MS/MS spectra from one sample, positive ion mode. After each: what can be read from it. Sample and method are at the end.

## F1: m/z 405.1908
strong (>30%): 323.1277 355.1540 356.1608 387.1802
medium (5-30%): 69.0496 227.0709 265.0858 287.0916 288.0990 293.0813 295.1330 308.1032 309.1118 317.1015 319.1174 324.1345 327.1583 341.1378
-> Tentatively COc1cc2c(c(O)c1OC)-c1c(cc(O)c(OC)c1OC)CC(C)C(C)(O)C2 or a related isomer (C22H28O7, [M+H]+). Likely class: Tannins. Estimated probability 0.51. Collision energy 27.5.
Annotated peaks: 387.1802 = C22H27O6+ (loss of H2O); 355.1540 = C21H23O5+ (loss of CH6O2); 323.1277 = C20H19O4+ (loss of C2H10O3); 319.1174 = C17H19O6+ (loss of C5H10O); 317.1015 = C17H17O6+ (loss of C5H12O); 309.1118 = C19H17O4+ (loss of C3H12O3); 295.1330 = C19H19O3+; 288.0990 = C16H16O5+•; 287.0916 = C16H15O5+; 227.0709 = C14H11O3+

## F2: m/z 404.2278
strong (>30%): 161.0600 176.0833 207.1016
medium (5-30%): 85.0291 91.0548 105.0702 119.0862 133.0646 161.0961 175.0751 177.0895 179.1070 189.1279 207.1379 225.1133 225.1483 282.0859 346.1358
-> Best ion formula, uncertain: C19H34NO8+. Estimated probability 0.63. Collision energy 27.5.
Annotated peaks: 225.1483 = C13H21O3+; 225.1133 = C12H17O4+; 207.1379 = C13H19O2+; 207.1016 = C12H15O3+; 189.1279 = C13H17O+; 179.1070 = C11H15O2+; 176.0833 = C11H12O2+•; 175.0751 = C11H11O2+; 161.0961 = C11H13O+; 161.0600 = C10H9O2+; 133.0646 = C9H9O+; 119.0862 = C9H11+; 105.0702 = C8H9+; 91.0548 = C7H7+; 85.0291 = C4H5O2+
Candidates for C19H30O8 [M+NH4]+, with the chance of each: Sonchuionoside C, CC(=O)C=CC1=C(C)C(O)C(OC2OC(CO)C(O)C(O)C2O)CC1(C)C: 20%; Citroside A, CC(=O)C=C=C1C(C)(C)CC(O)CC1(C)OC1OC(CO)C(O)C(O)C1O: 11%; CC(=O)C=CC1=C(C)C(OC2OC(CO)C(O)C(O)C2O)C(O)CC1(C)C: 9%; not listed: 60%

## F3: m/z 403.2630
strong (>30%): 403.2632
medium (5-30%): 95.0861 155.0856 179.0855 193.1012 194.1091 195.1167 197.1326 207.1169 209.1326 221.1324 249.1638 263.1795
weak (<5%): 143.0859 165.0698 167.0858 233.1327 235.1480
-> Tentative formulas, best first: C28H35O2+, score 0.89. If C28H35O2+: main product ions: 263.1795 C20H23+, 249.1638 C19H21+, 235.1480 C18H19+, 233.1327 C18H17+, 221.1324 C17H17+, 209.1326 C16H17+, 207.1169 C16H15+, 197.1326 C15H17+, 195.1167 C15H15+, 193.1012 C15H13+, 179.0855 C14H11+, 167.0858 C13H11+, 165.0698 C13H9+, 155.0856 C12H11+, 143.0859 C11H11+, 95.0861 C7H11+. Collision energy 27.5.

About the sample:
Study organism: Schisandra chinensis
Instrument: Q Exactive
Study: Reference metabolome of Schisandra chinensis, several tissues, redundant spectra removed
